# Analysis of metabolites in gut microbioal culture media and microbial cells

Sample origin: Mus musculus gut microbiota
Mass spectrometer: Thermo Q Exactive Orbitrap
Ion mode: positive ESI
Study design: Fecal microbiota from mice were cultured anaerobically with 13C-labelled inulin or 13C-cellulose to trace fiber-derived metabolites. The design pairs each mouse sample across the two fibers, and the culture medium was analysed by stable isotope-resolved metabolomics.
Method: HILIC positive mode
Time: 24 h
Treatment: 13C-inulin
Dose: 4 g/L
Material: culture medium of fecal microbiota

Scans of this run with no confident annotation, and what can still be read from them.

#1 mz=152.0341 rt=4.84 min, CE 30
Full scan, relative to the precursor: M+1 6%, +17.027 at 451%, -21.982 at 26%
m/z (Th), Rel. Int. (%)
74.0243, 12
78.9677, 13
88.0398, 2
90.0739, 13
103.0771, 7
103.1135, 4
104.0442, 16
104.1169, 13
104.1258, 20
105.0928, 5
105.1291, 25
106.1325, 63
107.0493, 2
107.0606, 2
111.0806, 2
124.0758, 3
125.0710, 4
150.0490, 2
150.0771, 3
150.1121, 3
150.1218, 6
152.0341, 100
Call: Best ion formula, uncertain: C7H6NO3+.

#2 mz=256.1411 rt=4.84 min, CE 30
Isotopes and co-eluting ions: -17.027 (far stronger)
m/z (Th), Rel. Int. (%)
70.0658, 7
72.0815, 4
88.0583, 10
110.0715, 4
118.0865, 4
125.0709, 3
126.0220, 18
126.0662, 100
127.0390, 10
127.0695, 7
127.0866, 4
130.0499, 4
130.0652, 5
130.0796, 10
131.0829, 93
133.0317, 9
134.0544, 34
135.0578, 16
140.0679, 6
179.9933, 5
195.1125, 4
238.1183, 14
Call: Fragments with one fitting formula: 126.0662 C5H8N3O+, 70.0658 C4H8N+.

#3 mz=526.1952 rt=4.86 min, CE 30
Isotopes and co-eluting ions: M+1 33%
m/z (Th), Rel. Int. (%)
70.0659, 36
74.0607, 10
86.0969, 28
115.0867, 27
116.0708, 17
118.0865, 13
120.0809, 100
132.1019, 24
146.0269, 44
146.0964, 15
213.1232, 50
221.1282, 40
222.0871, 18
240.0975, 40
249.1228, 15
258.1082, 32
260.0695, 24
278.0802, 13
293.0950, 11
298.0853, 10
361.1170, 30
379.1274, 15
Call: Fragments with one fitting formula: 132.1019 C6H14NO2+, 120.0809 C8H10N+, 115.0867 C5H11N2O+, 86.0969 C5H12N+, 70.0659 C4H8N+.

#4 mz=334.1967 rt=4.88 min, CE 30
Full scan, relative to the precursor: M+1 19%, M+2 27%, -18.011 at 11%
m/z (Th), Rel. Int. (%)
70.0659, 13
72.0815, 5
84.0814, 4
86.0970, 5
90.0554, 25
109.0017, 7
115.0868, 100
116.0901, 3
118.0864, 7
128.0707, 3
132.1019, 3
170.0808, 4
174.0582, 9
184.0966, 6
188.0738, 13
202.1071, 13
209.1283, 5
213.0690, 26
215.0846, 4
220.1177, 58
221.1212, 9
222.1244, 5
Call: Fragments with one fitting formula: 118.0864 C5H12NO2+, 115.0868 C5H11N2O+, 90.0554 C3H8NO2+, 86.0970 C5H12N+, 70.0659 C4H8N+. Tentative formulas, best first: C14H28N3O6+, score 0.41.

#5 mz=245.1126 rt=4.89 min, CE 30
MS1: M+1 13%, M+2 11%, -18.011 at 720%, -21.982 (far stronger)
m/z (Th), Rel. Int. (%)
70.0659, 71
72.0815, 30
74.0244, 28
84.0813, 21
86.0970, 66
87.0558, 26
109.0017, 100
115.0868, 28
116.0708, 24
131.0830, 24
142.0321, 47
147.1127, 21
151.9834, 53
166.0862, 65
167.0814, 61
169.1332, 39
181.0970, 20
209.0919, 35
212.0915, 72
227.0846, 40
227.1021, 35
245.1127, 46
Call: Mass differences fit H2O to 227.1021, 2 H2O to 209.0919, CH2O2 + H2O to 181.0970, C5H7NO3 to 116.0708. Best ion formula, uncertain: C10H17N2O5+. This ion alone may not settle the call. Confidence 0.68.

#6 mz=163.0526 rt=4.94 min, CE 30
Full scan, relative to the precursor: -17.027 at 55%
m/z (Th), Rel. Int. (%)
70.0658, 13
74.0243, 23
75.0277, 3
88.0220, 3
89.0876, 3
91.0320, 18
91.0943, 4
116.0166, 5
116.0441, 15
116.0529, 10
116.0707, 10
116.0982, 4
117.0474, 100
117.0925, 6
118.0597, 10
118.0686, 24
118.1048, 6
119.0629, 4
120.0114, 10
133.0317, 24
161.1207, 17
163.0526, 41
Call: Mass differences fit CH2O2 to 117.0474. Fragments with one fitting formula: 116.0707 C5H10NO2+, 74.0243 C2H4NO2+, 70.0658 C4H8N+.

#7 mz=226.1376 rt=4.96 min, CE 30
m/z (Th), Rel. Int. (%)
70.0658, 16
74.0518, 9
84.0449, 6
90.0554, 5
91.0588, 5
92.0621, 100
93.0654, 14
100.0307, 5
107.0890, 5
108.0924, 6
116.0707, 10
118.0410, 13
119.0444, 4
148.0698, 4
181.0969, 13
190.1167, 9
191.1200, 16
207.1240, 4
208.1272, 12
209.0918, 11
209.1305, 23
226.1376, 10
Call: Mass differences fit H2O to 208.1272. Fragments with one fitting formula: 70.0658 C4H8N+.

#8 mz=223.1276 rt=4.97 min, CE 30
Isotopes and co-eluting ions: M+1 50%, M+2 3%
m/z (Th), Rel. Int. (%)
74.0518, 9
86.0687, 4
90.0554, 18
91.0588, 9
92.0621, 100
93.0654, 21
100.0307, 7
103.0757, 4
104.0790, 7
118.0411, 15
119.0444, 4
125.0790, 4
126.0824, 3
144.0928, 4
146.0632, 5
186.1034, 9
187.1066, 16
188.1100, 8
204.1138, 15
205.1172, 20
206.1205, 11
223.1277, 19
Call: Mass differences fit H2O to 205.1172, 2 H2O to 187.1066. Fragments with one fitting formula: 90.0554 C3H8NO2+.

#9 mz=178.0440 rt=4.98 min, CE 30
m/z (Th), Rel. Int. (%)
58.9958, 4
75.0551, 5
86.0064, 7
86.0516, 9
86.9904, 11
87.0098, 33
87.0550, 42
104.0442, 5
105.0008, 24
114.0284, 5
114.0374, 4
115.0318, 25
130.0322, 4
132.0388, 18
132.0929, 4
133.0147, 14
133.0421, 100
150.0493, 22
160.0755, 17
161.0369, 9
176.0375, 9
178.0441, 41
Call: Mass differences fit CO to 150.0493, CH2O2 to 132.0388. Fragments with one fitting formula: 75.0551 C2H7N2O+.

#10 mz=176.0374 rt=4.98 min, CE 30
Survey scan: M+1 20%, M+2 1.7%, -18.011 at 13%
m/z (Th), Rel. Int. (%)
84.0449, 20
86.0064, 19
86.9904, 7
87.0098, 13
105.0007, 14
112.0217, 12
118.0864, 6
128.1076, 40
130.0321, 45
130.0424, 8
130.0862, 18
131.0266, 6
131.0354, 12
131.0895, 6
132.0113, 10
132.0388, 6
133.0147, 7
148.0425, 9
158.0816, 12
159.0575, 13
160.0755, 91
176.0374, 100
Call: Mass differences fit CO to 148.0425, CH2O2 to 130.0321, CH2O2 + H2O to 112.0217. Fragments with one fitting formula: 84.0449 C4H6NO+.

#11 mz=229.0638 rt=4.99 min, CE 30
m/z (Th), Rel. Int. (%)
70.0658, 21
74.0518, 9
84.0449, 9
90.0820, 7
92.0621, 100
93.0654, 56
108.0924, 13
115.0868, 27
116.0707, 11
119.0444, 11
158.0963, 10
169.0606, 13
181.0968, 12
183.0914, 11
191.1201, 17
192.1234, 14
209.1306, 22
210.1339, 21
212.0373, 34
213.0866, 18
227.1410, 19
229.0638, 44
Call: Mass differences fit NH3 to 212.0373. Best ion formula, uncertain: C9H13N2O3S+. The call may need more than this one scan. Confidence 0.73. The spectrum may be mixed.

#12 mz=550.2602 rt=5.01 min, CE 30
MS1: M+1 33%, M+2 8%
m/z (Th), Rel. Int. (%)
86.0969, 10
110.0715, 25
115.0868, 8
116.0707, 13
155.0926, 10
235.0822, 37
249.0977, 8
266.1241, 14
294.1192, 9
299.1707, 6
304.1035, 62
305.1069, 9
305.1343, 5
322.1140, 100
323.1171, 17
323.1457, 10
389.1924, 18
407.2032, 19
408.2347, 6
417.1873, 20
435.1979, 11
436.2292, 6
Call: Fragments with one fitting formula: 155.0926 C6H11N4O+, 116.0707 C5H10NO2+, 115.0868 C5H11N2O+, 110.0715 C5H8N3+, 86.0969 C5H12N+.

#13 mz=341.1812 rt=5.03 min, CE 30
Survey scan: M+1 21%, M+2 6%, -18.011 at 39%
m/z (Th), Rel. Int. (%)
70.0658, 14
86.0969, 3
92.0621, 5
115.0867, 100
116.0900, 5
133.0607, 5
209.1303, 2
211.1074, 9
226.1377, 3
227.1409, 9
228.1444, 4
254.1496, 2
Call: Fragments with one fitting formula: 115.0867 C5H11N2O+, 70.0658 C4H8N+. Tentative formulas, best first: C15H25N4O5+, score 0.32.

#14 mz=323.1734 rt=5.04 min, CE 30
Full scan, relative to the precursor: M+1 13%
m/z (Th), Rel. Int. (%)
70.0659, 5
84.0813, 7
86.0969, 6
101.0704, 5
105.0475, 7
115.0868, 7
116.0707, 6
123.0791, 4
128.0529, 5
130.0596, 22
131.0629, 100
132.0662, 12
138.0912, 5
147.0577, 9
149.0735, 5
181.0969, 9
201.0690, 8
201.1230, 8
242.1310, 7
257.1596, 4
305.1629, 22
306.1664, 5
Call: Mass differences fit H2O to 305.1629. Fragments with one fitting formula: 138.0912 C8H12NO+, 116.0707 C5H10NO2+, 115.0868 C5H11N2O+, 86.0969 C5H12N+, 84.0813 C5H10N+.

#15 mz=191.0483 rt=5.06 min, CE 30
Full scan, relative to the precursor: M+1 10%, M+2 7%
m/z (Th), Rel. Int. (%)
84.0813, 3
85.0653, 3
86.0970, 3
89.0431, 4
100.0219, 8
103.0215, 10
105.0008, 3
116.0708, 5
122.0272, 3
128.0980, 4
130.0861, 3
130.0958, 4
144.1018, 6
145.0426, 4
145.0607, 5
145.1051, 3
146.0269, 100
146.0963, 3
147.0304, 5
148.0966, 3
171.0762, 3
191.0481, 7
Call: Mass differences fit CH3NO to 146.0269. Main product ions: 146.0269 C5H8NO2S+, 145.0607 C5H9N2O3+, 116.0708 C5H10NO2+, 103.0215 C4H7OS+, 100.0219 C4H6NS+. Likely formula C6H10N2O3S ([M+H]+, ion C6H11N2O3S+). Class: Carboxylic acids and derivatives. Confidence 0.84.

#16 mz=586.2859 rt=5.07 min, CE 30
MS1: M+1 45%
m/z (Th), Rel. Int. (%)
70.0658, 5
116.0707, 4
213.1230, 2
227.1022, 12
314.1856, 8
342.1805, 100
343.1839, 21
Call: Peaks explained: 342.1805 C19H24N3O3+, 314.1856 C18H24N3O2+, 227.1022 C10H15N2O4+, 70.0658 C4H8N+. Best ion formula, uncertain: C29H40N5O8+. Confidence 0.57.

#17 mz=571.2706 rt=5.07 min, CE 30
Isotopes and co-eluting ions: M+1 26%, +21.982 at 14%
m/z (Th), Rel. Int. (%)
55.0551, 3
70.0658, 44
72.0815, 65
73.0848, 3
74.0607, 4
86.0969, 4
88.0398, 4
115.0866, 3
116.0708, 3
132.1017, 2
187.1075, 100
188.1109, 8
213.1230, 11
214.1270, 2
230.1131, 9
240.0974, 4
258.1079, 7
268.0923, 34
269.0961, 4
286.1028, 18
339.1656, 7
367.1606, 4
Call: Main product ions: 187.1075 C8H15N2O3+, 72.0815 C4H10N+, 70.0658 C4H8N+. Best ion formula, uncertain: C24H39N6O10+. Confidence 0.64.

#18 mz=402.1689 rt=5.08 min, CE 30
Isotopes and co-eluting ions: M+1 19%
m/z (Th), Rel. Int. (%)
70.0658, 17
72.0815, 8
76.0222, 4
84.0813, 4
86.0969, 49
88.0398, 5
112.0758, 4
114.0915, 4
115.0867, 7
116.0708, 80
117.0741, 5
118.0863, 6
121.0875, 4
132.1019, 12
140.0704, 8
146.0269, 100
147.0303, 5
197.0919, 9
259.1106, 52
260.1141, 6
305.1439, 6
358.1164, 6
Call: Fragments with one fitting formula: 132.1019 C6H14NO2+, 116.0708 C5H10NO2+, 86.0969 C5H12N+, 72.0815 C4H10N+, 70.0658 C4H8N+. Tentative formulas, best first: C17H28N3O6S+, score 0.41.

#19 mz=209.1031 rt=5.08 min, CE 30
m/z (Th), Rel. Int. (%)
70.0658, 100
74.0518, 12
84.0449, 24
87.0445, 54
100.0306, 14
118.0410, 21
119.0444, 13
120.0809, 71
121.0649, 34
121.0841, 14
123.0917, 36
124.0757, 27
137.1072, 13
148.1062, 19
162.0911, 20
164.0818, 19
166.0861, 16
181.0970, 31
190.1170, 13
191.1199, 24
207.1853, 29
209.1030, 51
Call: Peaks explained: 120.0809 C8H10N+, 70.0658 C4H8N+. Likely formula C9H12N4O2 ([M+H]+, ion C9H13N4O2+). Confidence 0.81. The spectrum may be mixed.

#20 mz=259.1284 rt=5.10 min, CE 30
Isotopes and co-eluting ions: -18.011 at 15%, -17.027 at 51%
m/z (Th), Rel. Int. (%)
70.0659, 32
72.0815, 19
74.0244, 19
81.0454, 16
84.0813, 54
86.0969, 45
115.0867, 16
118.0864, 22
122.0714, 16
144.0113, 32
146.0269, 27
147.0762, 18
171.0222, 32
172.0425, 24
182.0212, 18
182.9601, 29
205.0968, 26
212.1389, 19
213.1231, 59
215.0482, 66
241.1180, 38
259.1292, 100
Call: Mass differences fit H2O to 241.1180, CH2O2 to 213.1231, 3 H2O to 205.0968. Fragment formulas: 241.1180 C11H17N2O4+, 213.1231 C10H17N2O3+, 86.0969 C5H12N+, 84.0813 C5H10N+. Best ion formula, uncertain: C11H19N2O5+. Confidence 0.87.

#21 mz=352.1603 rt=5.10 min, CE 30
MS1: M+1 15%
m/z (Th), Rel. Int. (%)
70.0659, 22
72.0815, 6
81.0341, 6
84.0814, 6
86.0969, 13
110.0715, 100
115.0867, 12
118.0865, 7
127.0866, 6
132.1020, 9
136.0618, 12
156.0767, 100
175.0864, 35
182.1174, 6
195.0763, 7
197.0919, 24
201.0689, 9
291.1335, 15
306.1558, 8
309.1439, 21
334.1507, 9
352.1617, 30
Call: Tentative formulas, best first: C15H22N5O5+, score 0.54. If right, neutral C15H21N5O5, [M+H]+. Under C15H22N5O5+: main product ions: 156.0767 C6H10N3O2+, 110.0715 C5H8N3+.

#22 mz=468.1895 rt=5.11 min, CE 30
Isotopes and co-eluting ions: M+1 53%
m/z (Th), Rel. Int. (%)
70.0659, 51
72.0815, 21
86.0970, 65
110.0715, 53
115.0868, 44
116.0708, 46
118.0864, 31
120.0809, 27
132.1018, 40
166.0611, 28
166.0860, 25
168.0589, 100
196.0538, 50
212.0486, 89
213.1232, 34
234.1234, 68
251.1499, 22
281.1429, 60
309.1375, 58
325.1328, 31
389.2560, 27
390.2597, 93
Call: Fragments with one fitting formula: 132.1018 C6H14NO2+, 116.0708 C5H10NO2+, 115.0868 C5H11N2O+, 110.0715 C5H8N3+, 86.0970 C5H12N+.
